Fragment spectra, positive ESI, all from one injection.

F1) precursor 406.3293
x = 406.3293 | int = 1.00 | annotation = precursor
x = 360.3237 | int = 0.73 | annotation = C22H43NNaO+
x = 283.2633 | int = 0.11 | annotation = C18H35O2+
Annotation: Ion C23H45NNaO3+, likely [M+Na]+ of C23H45NO3; structure open. This ion alone may not settle the call. Confidence 0.86. RT 436 s.

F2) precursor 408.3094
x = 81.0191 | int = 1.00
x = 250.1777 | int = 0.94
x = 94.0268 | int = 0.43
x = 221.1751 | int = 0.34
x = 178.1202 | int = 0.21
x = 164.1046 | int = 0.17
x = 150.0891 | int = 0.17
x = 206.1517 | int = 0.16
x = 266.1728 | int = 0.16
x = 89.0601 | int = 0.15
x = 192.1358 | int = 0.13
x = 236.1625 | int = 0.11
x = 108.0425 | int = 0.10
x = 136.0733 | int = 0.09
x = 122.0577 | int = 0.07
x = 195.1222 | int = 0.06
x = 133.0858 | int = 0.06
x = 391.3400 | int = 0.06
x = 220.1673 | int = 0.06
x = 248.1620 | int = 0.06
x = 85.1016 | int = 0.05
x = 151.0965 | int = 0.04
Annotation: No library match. No formula scored well. By mass alone: 89.0601 C4H9O2+, 85.1016 C6H13+. RT 432 s.

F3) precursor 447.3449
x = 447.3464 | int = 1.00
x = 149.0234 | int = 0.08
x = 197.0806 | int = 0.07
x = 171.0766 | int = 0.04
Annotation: Tentative composition C26H48NaO4+. RT 424 s.

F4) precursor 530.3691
x = 253.0707 | int = 1.00 | annotation = C12H13O6+
x = 181.0496 | int = 0.81 | annotation = C9H9O4+
x = 207.0652 | int = 0.54 | annotation = C11H11O4+
x = 263.1278 | int = 0.49 | annotation = C15H19O4+
x = 163.0754 | int = 0.45 | annotation = C10H11O2+
x = 209.0809 | int = 0.40 | annotation = C11H13O4+
x = 179.0705 | int = 0.38 | annotation = C10H11O3+
x = 309.1336 | int = 0.34
x = 235.0602 | int = 0.32 | annotation = C12H11O5+
x = 161.0598 | int = 0.28 | annotation = C10H9O2+
x = 225.0760 | int = 0.22 | annotation = C11H13O5+
x = 281.1383 | int = 0.18 | annotation = C15H21O5+
x = 439.2689 | int = 0.14
x = 181.0852 | int = 0.13 | annotation = C10H13O3+
x = 153.0547 | int = 0.12 | annotation = C8H9O3+
x = 191.0698 | int = 0.11 | annotation = C11H11O3+
x = 133.0648 | int = 0.09 | annotation = C9H9O+
x = 189.0541 | int = 0.09 | annotation = C11H9O3+
x = 337.1998 | int = 0.08
x = 135.0806 | int = 0.08 | annotation = C9H11O+
x = 411.2737 | int = 0.07 | annotation = C23H39O6+
x = 383.2062 | int = 0.07
Annotation: Ion C28H52NO8+, likely [M+NH4]+ of C28H48O8; structure open. Confidence 0.88. RT 433 s.

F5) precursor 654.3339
x = 581.2431 | int = 1.00 | annotation = C29H43O8P2+
x = 637.3059 | int = 0.85 | annotation = C33H51O8P2+
x = 525.1814 | int = 0.58 | annotation = C25H35O8P2+
x = 337.0239 | int = 0.42 | annotation = C11H15O8P2+
x = 393.0869 | int = 0.21 | annotation = C15H23O8P2+
x = 147.1174 | int = 0.14 | annotation = C11H15+
x = 239.0471 | int = 0.08 | annotation = C11H12O4P+
x = 283.2653 | int = 0.08
x = 469.1153 | int = 0.08 | annotation = C21H27O8P2+
x = 297.2797 | int = 0.07 | annotation = C19H37O2+
x = 83.0500 | int = 0.05 | annotation = C5H7O+
x = 234.0120 | int = 0.04
x = 609.3370 | int = 0.04
x = 264.9873 | int = 0.04
x = 229.0039 | int = 0.04
Annotation: [M+NH4]+ of C33H50O8P2; best candidate, uncertain: CC(C)(C)c1ccc(OP2(=O)OCC3(CO2)COP(=O)(Oc2ccc(C(C)(C)C)cc2C(C)(C)C)OC3)c(C(C)(C)C)c1. Likely class: Organic phosphoric acids and derivatives. Confidence 0.66. RT 420 s.
Ranked candidates for C33H50O8P2 [M+NH4]+: CC(C)(C)c1ccc(OP2(=O)OCC3(CO2)COP(=O)(Oc2ccc(C(C)(C)C)cc2C(C)(C)C)OC3)c(C(C)(C)C)c1, p=66%; not listed, p=34%

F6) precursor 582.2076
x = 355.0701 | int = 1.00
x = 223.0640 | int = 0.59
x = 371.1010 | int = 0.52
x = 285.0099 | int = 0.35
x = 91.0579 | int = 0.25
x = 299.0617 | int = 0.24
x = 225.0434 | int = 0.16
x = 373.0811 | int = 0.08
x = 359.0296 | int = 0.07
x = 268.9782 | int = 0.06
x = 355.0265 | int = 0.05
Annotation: Likely siloxane background ion. Confidence 0.95. RT 426 s.

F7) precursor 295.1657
x = 136.0758 | int = 1.00 | annotation = C8H10NO+
x = 86.0970 | int = 0.48 | annotation = C5H12N+
x = 90.9772 | int = 0.16
x = 295.1646 | int = 0.16 | annotation = precursor
x = 158.9642 | int = 0.09
x = 182.0811 | int = 0.09 | annotation = C9H12NO3+
x = 119.0494 | int = 0.06 | annotation = C8H7O+
x = 91.0548 | int = 0.06 | annotation = C7H7+
x = 231.1127 | int = 0.04 | annotation = C13H15N2O2+
Annotation: Likely Ile-Tyr, CCC(C)C(N)C(=O)NC(Cc1ccc(O)cc1)C(=O)O or a close isomer (C15H22N2O4, [M+H]+). Confidence 0.74. RT 431 s.
Ranked candidates for C15H22N2O4 [M+H]+: H-Leu-Tyr-OH, CC(C)CC(N)C(=O)NC(Cc1ccc(O)cc1)C(=O)O, p=30%; Ile-Tyr, CCC(C)C(N)C(=O)NC(Cc1ccc(O)cc1)C(=O)O, p=6%; H-Tyr-Leu-OH, CC(C)CC(NC(=O)C(N)Cc1ccc(O)cc1)C(=O)O, p=6%; not listed, p=58%

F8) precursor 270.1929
x = 270.1923 | int = 1.00 | annotation = precursor
x = 211.1442 | int = 0.79 | annotation = C11H19N2O2+
x = 229.1550 | int = 0.60
x = 183.1494 | int = 0.24 | annotation = C10H19N2O+
x = 253.1657 | int = 0.16 | annotation = C12H21N4O2+
x = 252.1456 | int = 0.05
x = 193.0978 | int = 0.04
x = 98.0603 | int = 0.04 | annotation = C5H8NO+
x = 86.0971 | int = 0.04 | annotation = C5H12N+
x = 211.1083 | int = 0.03
Annotation: Tentative composition C12H24N5O2+. Confidence 0.61. RT 435 s.
Ranked candidates for C12H23N5O2 [M+H]+: cyclo(L-Leu-Arg), CC(C)CC1NC(=O)C(CCCNC(=N)N)NC1=O, p=27%; CCC(C)C1NC(=O)C(CCCNC(=N)N)NC1=O (in silico), p=3%; not listed, p=70%

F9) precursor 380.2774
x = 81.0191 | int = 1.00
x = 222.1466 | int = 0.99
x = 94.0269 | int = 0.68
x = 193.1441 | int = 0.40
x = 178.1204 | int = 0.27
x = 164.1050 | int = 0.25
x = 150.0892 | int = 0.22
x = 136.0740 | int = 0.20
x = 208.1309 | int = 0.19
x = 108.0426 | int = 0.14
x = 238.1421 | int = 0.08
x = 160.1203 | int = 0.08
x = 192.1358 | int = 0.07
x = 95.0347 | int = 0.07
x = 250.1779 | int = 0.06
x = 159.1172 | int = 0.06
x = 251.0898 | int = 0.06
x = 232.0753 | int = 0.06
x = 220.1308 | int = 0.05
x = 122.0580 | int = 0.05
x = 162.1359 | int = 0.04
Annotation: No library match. No formula scored well. By mass alone: 159.1172 C12H15+, 95.0347 C3H3N4+. RT 419 s.

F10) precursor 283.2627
x = 242.2479 | int = 1.00
x = 247.2424 | int = 0.33 | annotation = C18H31+
x = 95.0861 | int = 0.31 | annotation = C7H11+
x = 83.0861 | int = 0.30 | annotation = C6H11+
x = 81.0705 | int = 0.28 | annotation = C6H9+
x = 135.1168 | int = 0.26 | annotation = C10H15+
x = 121.1014 | int = 0.25 | annotation = C9H13+
x = 107.0858 | int = 0.23 | annotation = C8H11+
x = 97.1017 | int = 0.23 | annotation = C7H13+
x = 109.1017 | int = 0.20 | annotation = C8H13+
x = 149.1327 | int = 0.19 | annotation = C11H17+
x = 85.1019 | int = 0.19 | annotation = C6H13+
x = 242.1588 | int = 0.17
x = 97.0652 | int = 0.15 | annotation = C6H9O+
x = 93.0704 | int = 0.14 | annotation = C7H9+
x = 163.1482 | int = 0.14
x = 111.1172 | int = 0.13 | annotation = C8H15+
x = 153.1275 | int = 0.13 | annotation = C10H17O+
x = 265.2525 | int = 0.13 | annotation = C18H33O+
x = 177.0887 | int = 0.13
x = 139.1120 | int = 0.13 | annotation = C9H15O+
x = 177.1640 | int = 0.12
Annotation: Ion formula C18H35O2+; adduct and structure open. Confidence 1.00. RT 410 s.

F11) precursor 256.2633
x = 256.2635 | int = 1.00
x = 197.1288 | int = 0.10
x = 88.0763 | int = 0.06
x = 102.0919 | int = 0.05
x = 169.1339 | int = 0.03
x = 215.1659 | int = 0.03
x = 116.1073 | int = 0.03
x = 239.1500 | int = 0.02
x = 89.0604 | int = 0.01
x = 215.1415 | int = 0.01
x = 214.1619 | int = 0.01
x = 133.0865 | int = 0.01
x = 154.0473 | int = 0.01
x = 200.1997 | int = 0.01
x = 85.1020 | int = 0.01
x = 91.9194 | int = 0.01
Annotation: Tentative composition C16H34NO+. RT 428 s.

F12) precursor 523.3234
x = 523.3218 | int = 1.00 | annotation = precursor
x = 463.3031 | int = 0.41 | annotation = C25H44NaO6+
x = 365.2665 | int = 0.11 | annotation = C20H38NaO4+
x = 403.2819 | int = 0.07 | annotation = C23H40NaO4+
x = 381.2999 | int = 0.07
x = 159.0652 | int = 0.03 | annotation = C7H11O4+
x = 181.0471 | int = 0.02 | annotation = C7H10NaO4+
Annotation: Ion C27H48NaO8+, likely [M+Na]+ of C27H48O8; structure open. Confidence 1.00. RT 436 s.
Ranked candidates for C27H48O8 [M+Na]+: 2,3-diacetyloxypropyl 12-acetyloxyoctadecanoate, CCCCCCC(CCCCCCCCCCC(=O)OCC(COC(C)=O)OC(C)=O)OC(C)=O, p=30%; 1,3-diacetyloxypropan-2-yl 12-acetyloxyoctadecanoate, CCCCCCC(CCCCCCCCCCC(=O)OC(COC(C)=O)COC(C)=O)OC(C)=O, p=13%; CCCCCCCC(CCCCCCCCCC(=O)OCC(COC(C)=O)OC(C)=O)OC(C)=O, p=10%; 2,3-diacetyloxypropyl 10-acetyloxyoctadecanoate, CCCCCCCCC(CCCCCCCCC(=O)OCC(COC(C)=O)OC(C)=O)OC(C)=O, p=5%; 2,3-diacetyloxypropyl 3-acetyloxyoctadecanoate, CCCCCCCCCCCCCCCC(CC(=O)OCC(COC(C)=O)OC(C)=O)OC(C)=O, p=4%; not listed, p=38%

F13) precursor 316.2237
x = 171.1493 | int = 1.00 | annotation = C9H19N2O+
x = 199.1442 | int = 0.46 | annotation = C10H19N2O2+
x = 217.1548 | int = 0.12 | annotation = C10H21N2O3+
x = 86.0970 | int = 0.05 | annotation = C5H12N+
x = 275.1363 | int = 0.05
x = 157.1338 | int = 0.04 | annotation = C8H17N2O+
Annotation: [M+H]+ of C15H29N3O4; a weak lead is CC(C)C(N)C(=O)NC(C(=O)NC(C(=O)O)C(C)C)C(C)C or something close to it. Confidence 0.51. RT 416 s.
Ranked candidates for C15H29N3O4 [M+H]+: CC(C)C(N)C(=O)NC(C(=O)NC(C(=O)O)C(C)C)C(C)C, p=42%; not listed, p=58%

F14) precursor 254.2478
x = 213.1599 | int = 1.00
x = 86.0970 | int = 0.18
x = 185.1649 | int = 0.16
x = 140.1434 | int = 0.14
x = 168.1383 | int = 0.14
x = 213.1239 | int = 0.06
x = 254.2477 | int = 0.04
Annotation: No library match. No formula scored well. By mass alone: 140.1434 C9H18N+, 86.0970 C5H12N+. Often a marker: 86.0970 (leucine or isoleucine immonium); isomers are possible. RT 410 s.

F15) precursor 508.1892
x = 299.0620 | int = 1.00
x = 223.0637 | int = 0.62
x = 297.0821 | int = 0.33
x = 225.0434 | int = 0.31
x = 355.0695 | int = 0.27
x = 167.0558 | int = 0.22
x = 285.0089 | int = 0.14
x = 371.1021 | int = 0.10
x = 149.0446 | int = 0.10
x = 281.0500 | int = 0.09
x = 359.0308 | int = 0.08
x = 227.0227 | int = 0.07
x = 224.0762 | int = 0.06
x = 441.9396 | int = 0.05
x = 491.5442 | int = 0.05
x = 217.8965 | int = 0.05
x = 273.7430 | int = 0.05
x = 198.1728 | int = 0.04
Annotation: Likely siloxane background ion. Confidence 0.95. RT 414 s.

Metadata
Acquired on: Q Exactive
Run details: extract: PPL SPE, acidified to pH 2; run type: medium control; medium: iron-free medium
Project: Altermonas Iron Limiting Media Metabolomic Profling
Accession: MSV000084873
